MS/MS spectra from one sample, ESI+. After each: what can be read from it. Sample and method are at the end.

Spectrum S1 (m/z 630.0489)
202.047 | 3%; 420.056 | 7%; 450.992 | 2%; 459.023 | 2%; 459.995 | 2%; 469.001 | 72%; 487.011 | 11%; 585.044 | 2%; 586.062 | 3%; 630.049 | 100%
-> Reads as inorganic or metal-containing ion. This scan alone may not settle the call. CE 20.

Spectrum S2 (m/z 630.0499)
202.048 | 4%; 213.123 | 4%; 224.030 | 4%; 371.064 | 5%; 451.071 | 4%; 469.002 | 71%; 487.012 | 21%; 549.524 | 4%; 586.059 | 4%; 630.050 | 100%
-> Reads as inorganic or metal-containing ion. This scan alone may not settle the call. CE 20.

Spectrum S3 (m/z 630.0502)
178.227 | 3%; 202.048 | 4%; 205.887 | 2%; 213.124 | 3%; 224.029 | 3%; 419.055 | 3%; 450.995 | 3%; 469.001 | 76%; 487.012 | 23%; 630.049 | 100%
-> Reads as inorganic or metal-containing ion. This scan alone may not settle the call. CE 20.

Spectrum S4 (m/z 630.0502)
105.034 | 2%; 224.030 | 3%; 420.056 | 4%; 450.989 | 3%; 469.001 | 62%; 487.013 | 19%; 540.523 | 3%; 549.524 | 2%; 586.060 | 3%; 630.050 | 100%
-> Reads as inorganic or metal-containing ion. This scan alone may not settle the call. CE 20.

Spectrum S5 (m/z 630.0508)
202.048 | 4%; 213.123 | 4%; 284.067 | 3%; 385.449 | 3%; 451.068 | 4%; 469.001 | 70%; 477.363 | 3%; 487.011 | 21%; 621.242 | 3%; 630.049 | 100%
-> Reads as inorganic or metal-containing ion. This scan alone may not settle the call. CE 20.

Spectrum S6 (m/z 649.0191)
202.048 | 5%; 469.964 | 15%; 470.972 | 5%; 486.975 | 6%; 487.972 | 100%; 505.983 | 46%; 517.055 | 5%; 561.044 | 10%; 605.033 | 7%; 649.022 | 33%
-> Reads as inorganic or metal-containing ion. CE 20.

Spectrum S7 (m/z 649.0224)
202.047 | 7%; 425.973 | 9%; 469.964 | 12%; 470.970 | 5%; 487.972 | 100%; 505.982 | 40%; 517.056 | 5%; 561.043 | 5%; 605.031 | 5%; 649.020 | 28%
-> Reads as inorganic or metal-containing ion. CE 20.

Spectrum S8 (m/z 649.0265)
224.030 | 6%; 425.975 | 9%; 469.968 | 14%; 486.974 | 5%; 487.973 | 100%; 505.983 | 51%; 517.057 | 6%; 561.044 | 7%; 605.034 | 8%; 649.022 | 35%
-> Reads as inorganic or metal-containing ion. CE 20.

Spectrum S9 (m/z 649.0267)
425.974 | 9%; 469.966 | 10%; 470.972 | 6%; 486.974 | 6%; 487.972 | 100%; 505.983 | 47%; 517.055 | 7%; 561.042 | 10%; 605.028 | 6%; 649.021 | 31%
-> Reads as inorganic or metal-containing ion. CE 20.

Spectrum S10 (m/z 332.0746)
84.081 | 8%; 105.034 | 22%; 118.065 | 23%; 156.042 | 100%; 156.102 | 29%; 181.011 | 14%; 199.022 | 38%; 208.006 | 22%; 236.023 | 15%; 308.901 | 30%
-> [M+Na]+ of C14H15NO7; a weak lead is Indoxyl-beta-glucuronide, O=C(O)C1OC(Oc2c[nH]c3ccccc23)C(O)C(O)C1O or something close to it. CE 25.
Ranked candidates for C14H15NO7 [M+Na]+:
- Indoxyl-beta-glucuronide, O=C(O)C1OC(Oc2c[nH]c3ccccc23)C(O)C(O)C1O 26%
- O=C(OC1=CN=C2C=CC=CC12)C1OC(O)(CO)C(O)C1O 12%
- not listed 62%
Annotated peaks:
- 84.081 C5H10N+
- 105.034 C7H5O+
- 118.065 C8H8N+
- 156.042 C8H7NNaO+
- 181.011 C6H6NaO5+
- 199.022 C6H8NaO6+

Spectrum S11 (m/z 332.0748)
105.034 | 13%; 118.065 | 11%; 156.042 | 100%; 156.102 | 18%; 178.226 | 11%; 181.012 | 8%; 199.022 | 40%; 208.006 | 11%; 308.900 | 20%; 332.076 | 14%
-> [M+Na]+ of C14H15NO7; a weak lead is Indoxyl-beta-glucuronide, O=C(O)C1OC(Oc2c[nH]c3ccccc23)C(O)C(O)C1O or something close to it. CE 25.
Ranked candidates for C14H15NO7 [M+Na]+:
- Indoxyl-beta-glucuronide, O=C(O)C1OC(Oc2c[nH]c3ccccc23)C(O)C(O)C1O 26%
- O=C(OC1=CN=C2C=CC=CC12)C1OC(O)(CO)C(O)C1O 12%
- not listed 62%
Annotated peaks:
- 105.034 C7H5O+
- 118.065 C8H8N+
- 156.042 C8H7NNaO+
- 181.012 C6H6NaO5+
- 199.022 C6H8NaO6+
- 332.076 C14H15NNaO7+ (precursor)

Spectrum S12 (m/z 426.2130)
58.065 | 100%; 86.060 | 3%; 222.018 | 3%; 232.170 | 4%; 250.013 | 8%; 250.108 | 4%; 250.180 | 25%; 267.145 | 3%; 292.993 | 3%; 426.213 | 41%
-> [M+H]+ of C21H31NO8; a weak lead is O-Desmethyltramadol glucuronide, CN(C)CC1CCCCC1(O)c1cccc(OC2OC(C(=O)O)C(O)C(O)C2O)c1 or something close to it. This scan alone may not settle the call. CE 25.
Ranked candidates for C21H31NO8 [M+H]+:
- O-Desmethyltramadol glucuronide, CN(C)CC1CCCCC1(O)c1cccc(OC2OC(C(=O)O)C(O)C(O)C2O)c1 62%
- not listed 38%
Annotated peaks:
- 58.065 C3H8N+
- 232.170 C15H22NO+
- 250.180 C15H24NO2+
- 426.213 C21H32NO8+ (precursor)

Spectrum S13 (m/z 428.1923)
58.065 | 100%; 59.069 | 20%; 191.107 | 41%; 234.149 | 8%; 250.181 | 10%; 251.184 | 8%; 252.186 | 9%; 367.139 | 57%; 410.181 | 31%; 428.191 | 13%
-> Tentative composition C20H30NO9+. This scan alone may not settle the call. CE 25.
Annotated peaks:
- 58.065 C3H8N+
- 191.107 C12H15O2+
- 234.149 C14H20NO2+
- 250.181 C15H24NO2+
- 367.139 C18H23O8+
- 410.181 C20H28NO8+
- 428.191 C20H30NO9+ (precursor)

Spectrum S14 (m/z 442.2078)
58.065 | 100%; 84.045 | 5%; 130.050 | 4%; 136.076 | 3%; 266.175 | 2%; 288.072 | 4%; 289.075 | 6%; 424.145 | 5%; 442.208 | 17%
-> Formula candidates: C21H32NO9+ (57% of fragment height). By mass alone: 58.065 C3H8N+. CE 25.

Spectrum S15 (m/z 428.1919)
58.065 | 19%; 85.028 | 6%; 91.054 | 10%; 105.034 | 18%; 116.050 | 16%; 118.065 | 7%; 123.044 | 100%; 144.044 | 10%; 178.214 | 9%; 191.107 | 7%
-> Tentative composition C20H30NO9+. This scan alone may not settle the call. CE 60.
Annotated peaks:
- 58.065 C3H8N+
- 85.028 C4H5O2+
- 91.054 C7H7+
- 105.034 C7H5O+
- 116.050 C8H6N+
- 118.065 C8H8N+
- 123.044 C7H7O2+
- 144.044 C9H6NO+
- 191.107 C12H15O2+

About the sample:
Study organism: Homo sapiens
Project: Recurrent unidentified spectra of human urine (consensus spectra)
